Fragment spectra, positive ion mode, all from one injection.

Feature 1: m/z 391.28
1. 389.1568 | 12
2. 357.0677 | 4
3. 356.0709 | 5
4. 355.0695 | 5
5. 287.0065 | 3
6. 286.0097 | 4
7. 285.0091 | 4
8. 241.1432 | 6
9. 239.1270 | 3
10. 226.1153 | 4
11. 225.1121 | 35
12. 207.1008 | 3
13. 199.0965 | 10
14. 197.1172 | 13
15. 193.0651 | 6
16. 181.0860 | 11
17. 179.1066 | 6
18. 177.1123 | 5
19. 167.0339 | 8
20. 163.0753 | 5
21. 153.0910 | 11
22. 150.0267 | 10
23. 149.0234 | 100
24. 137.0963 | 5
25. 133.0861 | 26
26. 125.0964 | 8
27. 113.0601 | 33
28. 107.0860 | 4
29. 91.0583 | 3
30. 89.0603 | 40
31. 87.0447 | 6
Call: Fragments with one fitting formula: 125.0964 C8H13O+, 113.0601 C6H9O2+, 89.0603 C4H9O2+, 87.0447 C4H7O2+. It comes off at 371 s.

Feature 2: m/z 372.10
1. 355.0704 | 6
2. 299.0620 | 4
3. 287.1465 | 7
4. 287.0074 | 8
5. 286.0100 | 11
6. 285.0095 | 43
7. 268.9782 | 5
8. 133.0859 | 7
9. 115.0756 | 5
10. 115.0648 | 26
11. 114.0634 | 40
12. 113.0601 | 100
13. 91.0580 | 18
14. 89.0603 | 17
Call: Reads as siloxane background ion. Estimated probability 0.95. It comes off at 369 s.

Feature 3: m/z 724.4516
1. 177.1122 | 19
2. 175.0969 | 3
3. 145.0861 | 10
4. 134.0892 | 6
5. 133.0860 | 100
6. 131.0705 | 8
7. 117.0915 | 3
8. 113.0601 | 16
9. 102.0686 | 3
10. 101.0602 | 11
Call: Fragments with one fitting formula: 113.0601 C6H9O2+, 101.0602 C5H9O2+. It comes off at 366 s.

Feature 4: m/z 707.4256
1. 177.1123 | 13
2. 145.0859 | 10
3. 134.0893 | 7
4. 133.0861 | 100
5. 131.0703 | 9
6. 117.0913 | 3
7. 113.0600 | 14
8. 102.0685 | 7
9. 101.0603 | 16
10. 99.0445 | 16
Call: Fragments with one fitting formula: 113.0600 C6H9O2+, 101.0603 C5H9O2+, 99.0445 C5H7O2+. It comes off at 366 s.

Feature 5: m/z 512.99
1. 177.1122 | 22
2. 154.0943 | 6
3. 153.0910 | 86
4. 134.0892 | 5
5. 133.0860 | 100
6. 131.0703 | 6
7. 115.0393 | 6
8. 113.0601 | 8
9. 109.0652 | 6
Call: Fragments with one fitting formula: 115.0393 C5H7O3+, 113.0601 C6H9O2+, 109.0652 C7H9O+. It comes off at 372 s.

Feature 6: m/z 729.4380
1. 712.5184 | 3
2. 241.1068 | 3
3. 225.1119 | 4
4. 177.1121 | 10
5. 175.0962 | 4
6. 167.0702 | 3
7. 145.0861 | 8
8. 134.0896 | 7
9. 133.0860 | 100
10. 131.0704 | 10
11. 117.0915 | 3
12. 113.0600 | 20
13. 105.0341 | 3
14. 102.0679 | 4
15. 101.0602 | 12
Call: Fragments with one fitting formula: 113.0600 C6H9O2+, 101.0602 C5H9O2+. It comes off at 370 s.

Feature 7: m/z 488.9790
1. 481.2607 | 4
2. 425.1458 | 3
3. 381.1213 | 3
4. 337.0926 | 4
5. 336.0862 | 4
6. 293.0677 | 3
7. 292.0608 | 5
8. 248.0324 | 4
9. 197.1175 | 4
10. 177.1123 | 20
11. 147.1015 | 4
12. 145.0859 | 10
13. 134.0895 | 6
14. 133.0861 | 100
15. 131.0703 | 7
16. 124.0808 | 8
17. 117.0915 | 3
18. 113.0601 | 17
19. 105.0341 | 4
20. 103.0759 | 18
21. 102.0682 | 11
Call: Fragments with one fitting formula: 113.0601 C6H9O2+, 103.0759 C5H11O2+. It comes off at 366 s.

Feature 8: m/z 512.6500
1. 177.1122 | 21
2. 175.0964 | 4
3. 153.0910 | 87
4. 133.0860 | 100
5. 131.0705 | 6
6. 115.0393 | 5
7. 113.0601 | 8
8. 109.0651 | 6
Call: Fragments with one fitting formula: 113.0601 C6H9O2+, 109.0651 C7H9O+. It comes off at 372 s.

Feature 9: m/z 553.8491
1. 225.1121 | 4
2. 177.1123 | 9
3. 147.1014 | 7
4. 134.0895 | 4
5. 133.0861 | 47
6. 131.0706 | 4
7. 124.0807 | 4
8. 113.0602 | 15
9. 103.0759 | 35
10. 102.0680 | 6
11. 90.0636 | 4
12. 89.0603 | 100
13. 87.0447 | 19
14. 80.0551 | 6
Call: Fragments with one fitting formula: 113.0602 C6H9O2+, 103.0759 C5H11O2+, 89.0603 C4H9O2+, 87.0447 C4H7O2+. It comes off at 370 s.

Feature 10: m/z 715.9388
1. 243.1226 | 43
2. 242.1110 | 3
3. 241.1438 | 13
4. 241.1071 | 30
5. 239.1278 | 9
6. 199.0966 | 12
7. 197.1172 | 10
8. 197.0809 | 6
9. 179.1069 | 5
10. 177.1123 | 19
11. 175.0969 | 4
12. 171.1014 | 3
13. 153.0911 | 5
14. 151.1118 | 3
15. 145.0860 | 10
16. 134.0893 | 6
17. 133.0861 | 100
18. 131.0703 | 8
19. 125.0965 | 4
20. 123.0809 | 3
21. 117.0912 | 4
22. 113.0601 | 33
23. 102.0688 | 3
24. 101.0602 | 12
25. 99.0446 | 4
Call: Fragments with one fitting formula: 113.0601 C6H9O2+, 101.0602 C5H9O2+. It comes off at 365 s.

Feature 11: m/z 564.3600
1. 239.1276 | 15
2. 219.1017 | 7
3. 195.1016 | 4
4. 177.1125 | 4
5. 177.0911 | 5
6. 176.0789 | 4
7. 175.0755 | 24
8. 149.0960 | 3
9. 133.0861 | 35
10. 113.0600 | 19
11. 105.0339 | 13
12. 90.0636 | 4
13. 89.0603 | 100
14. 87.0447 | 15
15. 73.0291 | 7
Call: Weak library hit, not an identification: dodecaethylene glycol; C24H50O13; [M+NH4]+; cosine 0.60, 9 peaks. Fragments with one fitting formula: 113.0600 C6H9O2+, 89.0603 C4H9O2+, 87.0447 C4H7O2+, 73.0291 C3H5O2+. It comes off at 367 s.

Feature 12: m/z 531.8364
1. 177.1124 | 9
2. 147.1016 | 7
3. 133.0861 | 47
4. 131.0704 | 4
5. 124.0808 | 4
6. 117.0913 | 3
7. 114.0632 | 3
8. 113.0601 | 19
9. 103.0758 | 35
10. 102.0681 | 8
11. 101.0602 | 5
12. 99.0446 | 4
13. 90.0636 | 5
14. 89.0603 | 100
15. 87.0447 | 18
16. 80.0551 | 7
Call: Fragments with one fitting formula: 113.0601 C6H9O2+, 103.0758 C5H11O2+, 89.0603 C4H9O2+, 87.0447 C4H7O2+. It comes off at 366 s.

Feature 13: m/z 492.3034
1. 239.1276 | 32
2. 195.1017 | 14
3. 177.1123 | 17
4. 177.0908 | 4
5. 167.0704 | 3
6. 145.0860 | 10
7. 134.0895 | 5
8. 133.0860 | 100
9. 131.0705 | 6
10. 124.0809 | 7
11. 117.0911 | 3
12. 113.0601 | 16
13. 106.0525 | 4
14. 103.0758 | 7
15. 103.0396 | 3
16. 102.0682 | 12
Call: Fragments with one fitting formula: 131.0705 C6H11O3+, 113.0601 C6H9O2+, 103.0758 C5H11O2+. It comes off at 368 s.

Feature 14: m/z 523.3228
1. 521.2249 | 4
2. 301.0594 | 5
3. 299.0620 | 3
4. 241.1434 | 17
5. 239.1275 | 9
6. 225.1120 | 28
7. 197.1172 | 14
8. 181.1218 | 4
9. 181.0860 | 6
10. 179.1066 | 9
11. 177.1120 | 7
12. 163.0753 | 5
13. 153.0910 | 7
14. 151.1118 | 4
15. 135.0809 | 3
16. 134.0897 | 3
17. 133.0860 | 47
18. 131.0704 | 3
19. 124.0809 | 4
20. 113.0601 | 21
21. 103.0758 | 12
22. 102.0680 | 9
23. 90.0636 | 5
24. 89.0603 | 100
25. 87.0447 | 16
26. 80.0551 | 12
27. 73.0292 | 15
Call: Fragments with one fitting formula: 113.0601 C6H9O2+, 103.0758 C5H11O2+, 89.0603 C4H9O2+, 87.0447 C4H7O2+, 73.0292 C3H5O2+. It comes off at 368 s.

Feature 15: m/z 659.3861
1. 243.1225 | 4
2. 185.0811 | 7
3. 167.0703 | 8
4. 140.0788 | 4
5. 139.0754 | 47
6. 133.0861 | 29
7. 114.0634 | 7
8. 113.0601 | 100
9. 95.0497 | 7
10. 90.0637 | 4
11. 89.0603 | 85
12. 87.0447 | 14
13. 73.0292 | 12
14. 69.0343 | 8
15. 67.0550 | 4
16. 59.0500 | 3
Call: Fragments with one fitting formula: 113.0601 C6H9O2+, 95.0497 C6H7O+, 89.0603 C4H9O2+, 87.0447 C4H7O2+, 73.0292 C3H5O2+, 69.0343 C4H5O+. It comes off at 369 s.

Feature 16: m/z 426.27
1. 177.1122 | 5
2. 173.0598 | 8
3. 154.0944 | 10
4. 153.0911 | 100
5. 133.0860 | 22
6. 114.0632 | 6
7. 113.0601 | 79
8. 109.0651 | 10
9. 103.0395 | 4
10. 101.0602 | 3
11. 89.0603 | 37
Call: Fragments with one fitting formula: 113.0601 C6H9O2+, 109.0651 C7H9O+, 89.0603 C4H9O2+. It comes off at 366 s.

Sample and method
Species: Theonella swinhoei
Instrument: Q Exactive
Preparation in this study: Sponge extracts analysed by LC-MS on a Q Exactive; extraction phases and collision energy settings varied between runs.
Project: Theonella swinhoei (white chemotype)
Accession: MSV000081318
